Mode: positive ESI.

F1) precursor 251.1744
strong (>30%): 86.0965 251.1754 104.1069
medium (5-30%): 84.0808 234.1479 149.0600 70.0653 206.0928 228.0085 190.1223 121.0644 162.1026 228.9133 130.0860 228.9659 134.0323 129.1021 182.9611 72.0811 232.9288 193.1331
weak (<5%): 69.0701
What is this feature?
Likely formula C14H22N2O2 ([M+H]+, ion C14H23N2O2+). Estimated probability 0.70. tR 1.1 min.
Assigned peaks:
- m/z 69.0701 C5H9+
- m/z 70.0653 C4H8N+
- m/z 72.0811 C4H10N+
- m/z 84.0808 C5H10N+
- m/z 86.0965 C5H12N+
- m/z 104.1069 C5H14NO+
- m/z 121.0644 C8H9O+
- m/z 129.1021 C6H13N2O+
- m/z 130.0860 C6H12NO2+
- m/z 149.0600 C9H9O2+
- m/z 190.1223 C12H16NO+
- m/z 193.1331 C11H17N2O+
- m/z 234.1479 C14H20NO2+
- m/z 251.1754 C14H23N2O2+ precursor
Candidates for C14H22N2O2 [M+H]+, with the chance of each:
- 0.06 NCCCCCNC(=O)CCc1ccccc1O (in silico)
- 0.05 NCCCCCNC(=O)CCc1ccc(O)cc1 (in silico)
- 0.89 none of these

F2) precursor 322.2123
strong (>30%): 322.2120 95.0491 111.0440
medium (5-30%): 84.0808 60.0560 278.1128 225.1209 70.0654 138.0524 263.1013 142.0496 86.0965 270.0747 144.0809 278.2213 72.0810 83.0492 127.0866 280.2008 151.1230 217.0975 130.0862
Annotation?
Mass differences fit C2H2O to 280.2008. Formula candidates: C17H28N3O3+ (score 0.72, explains 71%). The first would be C17H27N3O3 as [M+H]+. If C17H28N3O3+: fragment formulas: 280.2008 C15H26N3O2+, 278.2213 C16H28N3O+, 151.1230 C9H15N2+, 144.0809 C10H10N+, 142.0496 C6H8NO3+, 130.0862 C6H12NO2+, 127.0866 C6H11N2O+, 111.0440 C6H7O2+, 95.0491 C6H7O+, 86.0965 C5H12N+, 84.0808 C5H10N+, 83.0492 C5H7O+, 72.0810 C4H10N+, 70.0654 C4H8N+. tR 1.5 min.

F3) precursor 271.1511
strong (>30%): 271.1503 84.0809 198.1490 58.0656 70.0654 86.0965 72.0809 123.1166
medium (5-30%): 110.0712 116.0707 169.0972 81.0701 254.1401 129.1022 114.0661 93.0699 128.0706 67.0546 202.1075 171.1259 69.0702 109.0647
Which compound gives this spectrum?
By mass alone: 93.0699 C7H9+, 86.0965 C5H12N+, 84.0809 C5H10N+, 81.0701 C6H9+, 72.0809 C4H10N+, 70.0654 C4H8N+, 69.0702 C5H9+, 67.0546 C5H7+, 58.0656 C3H8N+. Possible markers: 86.0965 (leucine or isoleucine immonium), 84.0809 (lysine or pipecolate immonium), 70.0654 (proline immonium). tR 1.8 min.

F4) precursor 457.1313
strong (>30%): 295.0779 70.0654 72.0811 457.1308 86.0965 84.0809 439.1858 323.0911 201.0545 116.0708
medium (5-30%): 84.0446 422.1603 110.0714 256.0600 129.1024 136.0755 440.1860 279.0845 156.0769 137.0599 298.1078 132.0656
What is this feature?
Mass differences fit C6H10O5 to 295.0779. By mass alone: 132.0656 C5H10NO3+, 116.0708 C5H10NO2+, 86.0965 C5H12N+, 84.0809 C5H10N+, 84.0446 C4H6NO+, 72.0811 C4H10N+, 70.0654 C4H8N+. Possible markers: 86.0965 (leucine or isoleucine immonium), 84.0809 (lysine or pipecolate immonium), 84.0446 (glutamate or glutamine fragment). tR 1.9 min.

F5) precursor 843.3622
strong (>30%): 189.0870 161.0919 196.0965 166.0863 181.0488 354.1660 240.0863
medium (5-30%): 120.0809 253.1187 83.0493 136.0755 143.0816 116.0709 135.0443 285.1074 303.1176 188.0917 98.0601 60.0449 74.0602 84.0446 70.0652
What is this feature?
By mass alone: 161.0919 C6H13N2O3+, 120.0809 C8H10N+, 116.0709 C5H10NO2+, 84.0446 C4H6NO+, 74.0602 C3H8NO+, 70.0652 C4H8N+, 60.0449 C2H6NO+. Possible markers: 120.0809 (phenylalanine immonium). tR 1.9 min.

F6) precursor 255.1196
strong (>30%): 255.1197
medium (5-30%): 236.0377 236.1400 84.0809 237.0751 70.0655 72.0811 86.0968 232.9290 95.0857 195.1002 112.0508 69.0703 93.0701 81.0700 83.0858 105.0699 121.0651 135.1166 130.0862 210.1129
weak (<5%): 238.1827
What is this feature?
Reads as inorganic or metal-containing ion. A better scan would help confirm this. Estimated probability 0.66. tR 2.2 min.

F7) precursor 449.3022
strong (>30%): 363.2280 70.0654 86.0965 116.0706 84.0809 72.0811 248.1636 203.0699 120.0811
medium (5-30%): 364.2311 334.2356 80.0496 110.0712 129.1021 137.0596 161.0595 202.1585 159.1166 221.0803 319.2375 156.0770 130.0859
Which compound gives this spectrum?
By mass alone: 159.1166 C12H15+, 120.0811 C8H10N+, 116.0706 C5H10NO2+, 86.0965 C5H12N+, 84.0809 C5H10N+, 80.0496 C5H6N+, 72.0811 C4H10N+, 70.0654 C4H8N+. Possible markers: 120.0811 (phenylalanine immonium), 86.0965 (leucine or isoleucine immonium), 84.0809 (lysine or pipecolate immonium). Formula candidates: C25H41N2O5+ (score 0.15, explains 92%). tR 2.3 min.

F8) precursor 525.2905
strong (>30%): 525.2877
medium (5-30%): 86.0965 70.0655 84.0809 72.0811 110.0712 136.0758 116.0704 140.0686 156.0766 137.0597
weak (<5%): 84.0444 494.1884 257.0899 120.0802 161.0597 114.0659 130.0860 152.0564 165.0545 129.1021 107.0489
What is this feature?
By mass alone: 120.0802 C8H10N+, 116.0704 C5H10NO2+, 114.0659 C4H8N3O+, 86.0965 C5H12N+, 84.0809 C5H10N+, 84.0444 C4H6NO+, 72.0811 C4H10N+, 70.0655 C4H8N+. Possible markers: 86.0965 (leucine or isoleucine immonium), 84.0809 (lysine or pipecolate immonium), 84.0444 (glutamate or glutamine fragment). tR 2.4 min.

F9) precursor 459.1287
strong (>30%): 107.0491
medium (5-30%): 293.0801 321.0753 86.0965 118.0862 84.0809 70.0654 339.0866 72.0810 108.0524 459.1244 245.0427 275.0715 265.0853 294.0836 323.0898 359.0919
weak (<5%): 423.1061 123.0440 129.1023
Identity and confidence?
By mass alone: 118.0862 C5H12NO2+, 86.0965 C5H12N+, 84.0809 C5H10N+, 72.0810 C4H10N+, 70.0654 C4H8N+. Possible markers: 86.0965 (leucine or isoleucine immonium). Formula candidates: C24H19N4O6+ (score 0.32, explains 100%). tR 2.4 min.

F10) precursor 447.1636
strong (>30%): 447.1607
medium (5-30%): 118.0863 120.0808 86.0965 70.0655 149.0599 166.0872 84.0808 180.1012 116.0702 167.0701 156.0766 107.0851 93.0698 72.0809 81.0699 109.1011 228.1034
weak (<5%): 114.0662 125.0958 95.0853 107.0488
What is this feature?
By mass alone: 166.0872 C9H12NO2+, 120.0808 C8H10N+, 118.0863 C5H12NO2+, 116.0702 C5H10NO2+, 109.1011 C8H13+, 107.0851 C8H11+, 95.0853 C7H11+, 93.0698 C7H9+, 86.0965 C5H12N+, 84.0808 C5H10N+, 81.0699 C6H9+, 72.0809 C4H10N+, 70.0655 C4H8N+. Possible markers: 120.0808 (phenylalanine immonium), 86.0965 (leucine or isoleucine immonium), 84.0808 (lysine or pipecolate immonium). tR 2.9 min.

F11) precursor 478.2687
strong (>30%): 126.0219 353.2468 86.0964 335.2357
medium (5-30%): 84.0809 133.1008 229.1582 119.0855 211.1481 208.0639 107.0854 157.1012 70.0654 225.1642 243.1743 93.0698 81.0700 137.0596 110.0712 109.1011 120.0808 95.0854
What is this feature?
By mass alone: 157.1012 C12H13+, 133.1008 C10H13+, 120.0808 C8H10N+, 119.0855 C9H11+, 109.1011 C8H13+, 107.0854 C8H11+, 95.0854 C7H11+, 93.0698 C7H9+, 86.0964 C5H12N+, 84.0809 C5H10N+, 81.0700 C6H9+, 70.0654 C4H8N+. Possible markers: 120.0808 (phenylalanine immonium), 86.0964 (leucine or isoleucine immonium), 84.0809 (lysine or pipecolate immonium). Formula candidates: C28H36N3O4+ (score 0.12, explains 100%). tR 2.9 min.

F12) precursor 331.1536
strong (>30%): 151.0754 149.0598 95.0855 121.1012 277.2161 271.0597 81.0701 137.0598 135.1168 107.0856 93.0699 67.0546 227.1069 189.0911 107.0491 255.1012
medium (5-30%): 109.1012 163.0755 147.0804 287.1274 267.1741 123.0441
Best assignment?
Best ion formula, uncertain: C19H23O5+. Estimated probability 0.84. tR 3.0 min.
Assigned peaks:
- m/z 67.0546 C5H7+
- m/z 81.0701 C6H9+
- m/z 93.0699 C7H9+
- m/z 95.0855 C7H11+
- m/z 107.0491 C7H7O+
- m/z 107.0856 C8H11+
- m/z 109.1012 C8H13+
- m/z 123.0441 C7H7O2+
- m/z 135.1168 C10H15+
- m/z 137.0598 C8H9O2+
- m/z 147.0804 C10H11O+
- m/z 149.0598 C9H9O2+
- m/z 151.0754 C9H11O2+
- m/z 163.0755 C10H11O2+
- m/z 189.0911 C12H13O2+
- m/z 227.1069 C15H15O2+
- m/z 255.1012 C16H15O3+
- m/z 287.1274 C17H19O4+

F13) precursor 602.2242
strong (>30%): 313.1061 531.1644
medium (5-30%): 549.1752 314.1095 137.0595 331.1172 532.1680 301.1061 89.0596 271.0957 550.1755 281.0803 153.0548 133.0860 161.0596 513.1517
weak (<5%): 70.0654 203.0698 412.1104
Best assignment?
Best ion formula, uncertain: C30H36NO12+. A better scan would help confirm this. Estimated probability 0.56. tR 3.2 min.
Assigned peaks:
- m/z 89.0596 C4H9O2+
- m/z 133.0860 C6H13O3+
- m/z 137.0595 C8H9O2+
- m/z 153.0548 C8H9O3+
- m/z 161.0596 C10H9O2+
- m/z 203.0698 C12H11O3+
- m/z 271.0957 C16H15O4+
- m/z 281.0803 C17H13O4+
- m/z 301.1061 C17H17O5+
- m/z 313.1061 C18H17O5+
- m/z 331.1172 C18H19O6+
- m/z 513.1517 C30H25O8+
- m/z 531.1644 C30H27O9+
- m/z 549.1752 C30H29O10+

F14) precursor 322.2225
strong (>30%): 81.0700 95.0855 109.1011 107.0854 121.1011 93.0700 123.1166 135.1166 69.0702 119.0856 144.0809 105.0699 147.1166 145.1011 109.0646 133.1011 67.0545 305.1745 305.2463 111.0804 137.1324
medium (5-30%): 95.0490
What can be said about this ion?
By mass alone: 119.0856 C9H11+, 109.1011 C8H13+, 107.0854 C8H11+, 105.0699 C8H9+, 95.0855 C7H11+, 93.0700 C7H9+, 81.0700 C6H9+, 69.0702 C5H9+, 67.0545 C5H7+. Formula candidates: C15H32NO6+ (score 0.39, explains 92%). tR 3.3 min.

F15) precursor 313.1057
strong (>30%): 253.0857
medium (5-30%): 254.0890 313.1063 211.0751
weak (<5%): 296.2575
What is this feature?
Best ion formula, uncertain: C18H17O5+. Estimated probability 0.63. tR 3.3 min.
Assigned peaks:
- m/z 211.0751 C14H11O2+
- m/z 253.0857 C16H13O3+
- m/z 313.1063 C18H17O5+ precursor
Candidates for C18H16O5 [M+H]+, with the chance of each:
- 0.26 Combretastatin D-1, O=C1CCc2ccc(O)c(c2)Oc2ccc(cc2)C2OC2CO1
- 0.04 O=C1CCc2ccc(O)c(c2)Oc2cccc(c2)C2OC2CO1
- 0.70 none of these

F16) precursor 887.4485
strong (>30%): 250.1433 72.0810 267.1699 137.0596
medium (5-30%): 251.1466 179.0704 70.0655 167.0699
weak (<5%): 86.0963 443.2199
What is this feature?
By mass alone: 72.0810 C4H10N+, 70.0655 C4H8N+. tR 3.5 min.

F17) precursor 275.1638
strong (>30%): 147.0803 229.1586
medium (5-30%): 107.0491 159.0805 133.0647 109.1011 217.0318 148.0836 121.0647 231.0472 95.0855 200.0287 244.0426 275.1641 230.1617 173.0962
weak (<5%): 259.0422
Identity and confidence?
[M+H]+ of C17H22O3; best candidate, uncertain: Podocarpic acid, CC1(C(=O)O)CCCC2(C)c3cc(O)ccc3CCC12. Estimated probability 0.51. tR 3.6 min.
Assigned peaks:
- m/z 95.0855 C7H11+
- m/z 107.0491 C7H7O+
- m/z 109.1011 C8H13+
- m/z 121.0647 C8H9O+
- m/z 133.0647 C9H9O+
- m/z 147.0803 C10H11O+
- m/z 159.0805 C11H11O+
- m/z 173.0962 C12H13O+
- m/z 229.1586 C16H21O+
- m/z 275.1641 C17H23O3+ precursor
Candidates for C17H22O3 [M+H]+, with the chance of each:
- 0.51 Podocarpic acid, CC1(C(=O)O)CCCC2(C)c3cc(O)ccc3CCC12
- 0.16 13-Hydroxy-8,11,13-podocarpatrien-18-oic acid, CC1(C(=O)O)CCCC2(C)c3ccc(O)cc3CCC12
- 0.33 none of these

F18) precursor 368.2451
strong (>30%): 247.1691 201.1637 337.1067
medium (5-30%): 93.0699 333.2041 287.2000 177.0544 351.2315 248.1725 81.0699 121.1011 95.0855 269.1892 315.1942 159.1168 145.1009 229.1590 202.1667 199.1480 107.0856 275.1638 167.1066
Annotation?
Likely formula C20H30O5 ([M+NH4]+, ion C20H34NO5+). A better scan would help confirm this. Estimated probability 0.83. tR 3.7 min.
Assigned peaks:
- m/z 81.0699 C6H9+
- m/z 93.0699 C7H9+
- m/z 95.0855 C7H11+
- m/z 107.0856 C8H11+
- m/z 145.1009 C11H13+
- m/z 159.1168 C12H15+
- m/z 167.1066 C10H15O2+
- m/z 177.0544 C10H9O3+
- m/z 199.1480 C15H19+
- m/z 201.1637 C15H21+
- m/z 247.1691 C16H23O2+
- m/z 269.1892 C19H25O+
- m/z 275.1638 C17H23O3+
- m/z 287.2000 C19H27O2+
- m/z 315.1942 C20H27O3+
- m/z 333.2041 C20H29O4+
Candidates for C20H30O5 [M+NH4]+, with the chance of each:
- 0.08 CC1C(=O)C23CC(O)C4C(C)(C(=O)O)CCCC4(C)C2(O)CCC1C3
- 0.04 Oryzalic acid A, CC(C)(C(=O)O)C1CCC23CC(CCC2C1(C)CC(=O)O)C1(C)OC31
- 0.03 CC1C(=O)C23CCC4C(C)(C(=O)O)CCCC4(C)C2(O)CC(O)C1C3
- 0.03 CC1(C(=O)O)CCCC2(C)C1CCC13OC1C1(C(C)(C)O)OC1CC23
- 0.82 none of these

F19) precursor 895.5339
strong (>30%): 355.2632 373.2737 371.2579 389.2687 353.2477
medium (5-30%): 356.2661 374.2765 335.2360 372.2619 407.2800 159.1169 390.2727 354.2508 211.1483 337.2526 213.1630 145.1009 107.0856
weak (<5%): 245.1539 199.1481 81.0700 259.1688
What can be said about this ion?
By mass alone: 159.1169 C12H15+, 145.1009 C11H13+, 107.0856 C8H11+. tR 3.7 min.

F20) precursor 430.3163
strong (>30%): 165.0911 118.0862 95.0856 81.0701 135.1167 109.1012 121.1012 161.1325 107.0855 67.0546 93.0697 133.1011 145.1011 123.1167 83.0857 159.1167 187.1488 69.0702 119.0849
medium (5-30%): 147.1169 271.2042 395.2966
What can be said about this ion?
Formula candidates: C23H44NO6+ (score 0.73, explains 100%). If C23H44NO6+: peaks explained: 187.1488 C14H19+, 165.0911 C10H13O2+, 161.1325 C12H17+, 159.1167 C12H15+, 147.1169 C11H15+, 145.1011 C11H13+, 135.1167 C10H15+, 133.1011 C10H13+, 123.1167 C9H15+, 119.0849 C9H11+, 118.0862 C5H12NO2+, 109.1012 C8H13+, 107.0855 C8H11+, 95.0856 C7H11+, 93.0697 C7H9+, 83.0857 C6H11+, 81.0701 C6H9+, 69.0702 C5H9+, 67.0546 C5H7+. tR 4.9 min.

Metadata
Source: Mus musculus
Instrument: Q Exactive
Preparation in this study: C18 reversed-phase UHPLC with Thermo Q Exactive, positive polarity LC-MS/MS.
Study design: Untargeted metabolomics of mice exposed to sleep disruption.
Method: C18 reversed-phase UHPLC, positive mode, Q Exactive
Strain: C57BL/6N
Treatment: sleep disruption (group not specified)
Data set: ONR MouseStudy
